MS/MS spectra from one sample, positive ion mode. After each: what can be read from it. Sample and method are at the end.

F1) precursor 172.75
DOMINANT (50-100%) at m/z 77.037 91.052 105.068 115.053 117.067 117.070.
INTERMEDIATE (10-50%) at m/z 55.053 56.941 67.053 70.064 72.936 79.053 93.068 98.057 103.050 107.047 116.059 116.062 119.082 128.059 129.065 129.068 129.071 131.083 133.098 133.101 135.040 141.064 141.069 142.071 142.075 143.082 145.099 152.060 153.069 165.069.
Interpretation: No confident match or formula. Observed at 1007 s.

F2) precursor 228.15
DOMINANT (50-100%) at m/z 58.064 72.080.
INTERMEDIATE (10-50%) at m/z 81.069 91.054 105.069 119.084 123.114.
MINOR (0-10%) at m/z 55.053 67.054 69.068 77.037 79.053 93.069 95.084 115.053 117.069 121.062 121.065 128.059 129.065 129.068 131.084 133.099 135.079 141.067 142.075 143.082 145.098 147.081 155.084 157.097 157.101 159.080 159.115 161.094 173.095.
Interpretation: Low-mass fragments fit 67.054 C5H7+. Observed at 1007 s.

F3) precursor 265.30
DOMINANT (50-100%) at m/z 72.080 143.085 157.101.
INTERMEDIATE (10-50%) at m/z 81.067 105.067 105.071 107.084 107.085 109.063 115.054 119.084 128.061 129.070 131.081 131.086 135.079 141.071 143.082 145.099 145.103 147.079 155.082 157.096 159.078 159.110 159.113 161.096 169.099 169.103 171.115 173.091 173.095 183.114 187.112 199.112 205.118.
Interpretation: Unknown. Observed at 1007 s.

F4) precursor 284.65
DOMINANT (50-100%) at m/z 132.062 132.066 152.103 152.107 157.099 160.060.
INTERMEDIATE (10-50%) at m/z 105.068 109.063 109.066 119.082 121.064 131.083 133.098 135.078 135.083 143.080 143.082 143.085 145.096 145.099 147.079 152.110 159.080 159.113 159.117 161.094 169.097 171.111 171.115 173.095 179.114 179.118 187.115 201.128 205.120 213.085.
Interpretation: Not annotated. Observed at 1007 s.

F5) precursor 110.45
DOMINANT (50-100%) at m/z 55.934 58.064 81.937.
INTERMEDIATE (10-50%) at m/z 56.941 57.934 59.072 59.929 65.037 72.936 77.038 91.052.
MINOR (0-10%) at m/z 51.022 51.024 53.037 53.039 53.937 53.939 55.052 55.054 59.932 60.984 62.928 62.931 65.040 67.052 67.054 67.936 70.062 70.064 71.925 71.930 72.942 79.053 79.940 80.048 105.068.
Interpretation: Unknown. Observed at 1008 s.

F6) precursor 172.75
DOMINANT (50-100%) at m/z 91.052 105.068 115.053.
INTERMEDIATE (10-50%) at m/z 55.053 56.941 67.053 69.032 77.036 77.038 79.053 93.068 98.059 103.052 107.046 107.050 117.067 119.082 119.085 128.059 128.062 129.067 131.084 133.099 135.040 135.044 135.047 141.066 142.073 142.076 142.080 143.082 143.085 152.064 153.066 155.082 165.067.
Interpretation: Unknown. Observed at 1008 s.

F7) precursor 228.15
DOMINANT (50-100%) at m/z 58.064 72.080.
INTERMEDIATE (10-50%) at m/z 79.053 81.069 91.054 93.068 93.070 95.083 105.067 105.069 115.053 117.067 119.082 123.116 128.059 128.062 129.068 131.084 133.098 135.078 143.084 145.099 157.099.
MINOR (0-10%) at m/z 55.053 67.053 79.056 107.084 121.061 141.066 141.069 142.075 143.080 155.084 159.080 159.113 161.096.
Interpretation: Low-mass fragments fit 161.096 C11H13O+, 93.070 C7H9+. Observed at 1008 s.

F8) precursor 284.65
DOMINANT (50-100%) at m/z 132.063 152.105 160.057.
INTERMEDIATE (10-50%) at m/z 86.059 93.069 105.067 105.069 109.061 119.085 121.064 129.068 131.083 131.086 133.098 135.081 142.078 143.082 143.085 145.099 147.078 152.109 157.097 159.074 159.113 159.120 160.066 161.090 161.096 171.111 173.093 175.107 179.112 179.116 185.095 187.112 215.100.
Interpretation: Unknown. Observed at 1008 s.

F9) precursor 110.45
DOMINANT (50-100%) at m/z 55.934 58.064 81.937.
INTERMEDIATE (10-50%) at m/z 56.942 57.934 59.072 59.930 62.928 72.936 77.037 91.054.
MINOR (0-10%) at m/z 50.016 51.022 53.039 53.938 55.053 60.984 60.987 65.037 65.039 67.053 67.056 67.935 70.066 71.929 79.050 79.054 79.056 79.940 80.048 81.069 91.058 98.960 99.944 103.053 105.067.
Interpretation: No annotation. Observed at 1008 s.

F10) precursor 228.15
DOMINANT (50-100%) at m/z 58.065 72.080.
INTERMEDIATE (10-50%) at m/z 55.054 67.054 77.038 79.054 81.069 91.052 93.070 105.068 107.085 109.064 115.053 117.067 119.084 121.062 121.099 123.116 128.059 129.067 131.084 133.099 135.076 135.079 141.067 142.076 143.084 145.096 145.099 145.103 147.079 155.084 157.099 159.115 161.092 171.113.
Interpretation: Low-mass fragments fit 93.070 C7H9+, 79.054 C6H7+, 77.038 C6H5+, 67.054 C5H7+, 58.065 C3H8N+, 55.054 C4H7+. Observed at 1008 s.

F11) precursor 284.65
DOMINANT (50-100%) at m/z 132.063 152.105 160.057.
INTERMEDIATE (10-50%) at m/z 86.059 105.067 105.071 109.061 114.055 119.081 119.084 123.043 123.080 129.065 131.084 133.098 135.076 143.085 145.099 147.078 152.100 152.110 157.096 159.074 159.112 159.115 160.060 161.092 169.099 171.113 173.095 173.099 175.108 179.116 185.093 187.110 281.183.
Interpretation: Unassigned. Observed at 1008 s.

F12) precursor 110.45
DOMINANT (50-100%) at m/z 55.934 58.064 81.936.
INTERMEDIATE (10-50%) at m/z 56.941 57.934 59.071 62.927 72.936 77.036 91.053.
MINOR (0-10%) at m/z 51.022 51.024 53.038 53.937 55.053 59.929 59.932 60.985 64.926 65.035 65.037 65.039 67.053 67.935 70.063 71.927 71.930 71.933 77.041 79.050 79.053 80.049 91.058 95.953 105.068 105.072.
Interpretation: Unassigned. Observed at 1009 s.

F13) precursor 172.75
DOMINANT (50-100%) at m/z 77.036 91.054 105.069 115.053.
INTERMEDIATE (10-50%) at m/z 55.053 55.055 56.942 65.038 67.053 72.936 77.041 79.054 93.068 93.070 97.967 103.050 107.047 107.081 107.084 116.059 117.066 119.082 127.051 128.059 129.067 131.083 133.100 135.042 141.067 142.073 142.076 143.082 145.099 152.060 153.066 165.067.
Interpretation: Unknown. Observed at 1009 s.

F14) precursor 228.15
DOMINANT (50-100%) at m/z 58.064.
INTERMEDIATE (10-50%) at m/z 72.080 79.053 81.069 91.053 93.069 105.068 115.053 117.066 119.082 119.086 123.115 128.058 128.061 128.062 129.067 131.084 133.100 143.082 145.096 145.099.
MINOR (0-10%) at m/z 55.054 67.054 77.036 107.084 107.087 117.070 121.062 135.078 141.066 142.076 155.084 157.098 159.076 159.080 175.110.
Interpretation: Low-mass fragments fit 119.086 C9H11+, 117.070 C9H9+, 67.054 C5H7+, 55.054 C4H7+. Observed at 1009 s.

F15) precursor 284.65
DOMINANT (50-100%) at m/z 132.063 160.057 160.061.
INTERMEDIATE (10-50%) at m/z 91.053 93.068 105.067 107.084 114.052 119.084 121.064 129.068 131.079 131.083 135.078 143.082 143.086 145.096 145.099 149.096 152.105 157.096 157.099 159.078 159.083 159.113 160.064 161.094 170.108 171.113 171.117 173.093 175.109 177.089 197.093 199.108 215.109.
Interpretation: Not annotated. Observed at 1009 s.

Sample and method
Species named by the depositors: Water
Method: in-house method, reversed-phase LC-HRMS
Material: drinking water passive sampler extract
Accession: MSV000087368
